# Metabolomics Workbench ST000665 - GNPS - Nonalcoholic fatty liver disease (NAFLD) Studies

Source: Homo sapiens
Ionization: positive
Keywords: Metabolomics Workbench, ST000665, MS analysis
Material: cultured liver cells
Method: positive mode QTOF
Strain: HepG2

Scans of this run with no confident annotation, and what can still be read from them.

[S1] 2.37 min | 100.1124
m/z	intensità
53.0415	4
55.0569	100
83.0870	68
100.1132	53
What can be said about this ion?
The ion is C6H14N+.

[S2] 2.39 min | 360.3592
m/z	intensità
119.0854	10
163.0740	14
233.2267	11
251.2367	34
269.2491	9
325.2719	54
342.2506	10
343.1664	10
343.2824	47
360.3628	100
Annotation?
Fragments with one fitting formula: 119.0854 C9H11+. Formula: undetermined. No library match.

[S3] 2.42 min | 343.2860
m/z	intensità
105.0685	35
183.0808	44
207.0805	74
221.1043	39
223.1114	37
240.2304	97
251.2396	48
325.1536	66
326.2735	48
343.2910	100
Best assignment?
Formula: undetermined. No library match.

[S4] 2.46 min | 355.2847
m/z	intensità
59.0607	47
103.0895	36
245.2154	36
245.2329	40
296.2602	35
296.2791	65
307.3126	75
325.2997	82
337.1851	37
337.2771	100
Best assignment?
Best ion formula, uncertain: C21H39O4+.

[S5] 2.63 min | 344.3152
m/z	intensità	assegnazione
60.0468	6
88.0767	4	C4H10NO+
264.2679	4	C18H34N+
270.2788	5	C17H36NO+
282.2792	28	C18H36NO+
300.2893	25	C18H38NO2+
326.3043	6	C20H40NO2+
327.0779	40
327.2001	6
344.3160	100	C20H42NO3+ (precursor)
What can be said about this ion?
Best ion formula, uncertain: C20H42NO3+. Estimated probability 0.58.
Ranked candidates for C20H41NO3 [M+H]+: 4-(hydroxymethyl)-2-methyl-6-tetradecyl-1,3-oxazinan-5-ol, CCCCCCCCCCCCCCC1OC(C)NC(CO)C1O: 0.16; something else: 0.84

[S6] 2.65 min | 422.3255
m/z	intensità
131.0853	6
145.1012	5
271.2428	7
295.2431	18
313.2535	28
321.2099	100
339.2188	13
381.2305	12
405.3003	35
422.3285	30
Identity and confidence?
The ion is C25H44NO4+. Much of the strong signal is not assigned to this ion.

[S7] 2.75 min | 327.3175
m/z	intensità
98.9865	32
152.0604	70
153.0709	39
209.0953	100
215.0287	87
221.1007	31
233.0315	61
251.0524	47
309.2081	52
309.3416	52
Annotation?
Formula: undetermined. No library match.

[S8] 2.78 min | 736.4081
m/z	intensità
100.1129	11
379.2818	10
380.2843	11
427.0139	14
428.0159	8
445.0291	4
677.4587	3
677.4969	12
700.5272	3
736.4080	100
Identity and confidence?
Fragments with one fitting formula: 100.1129 C6H14N+. Formula: undetermined. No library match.
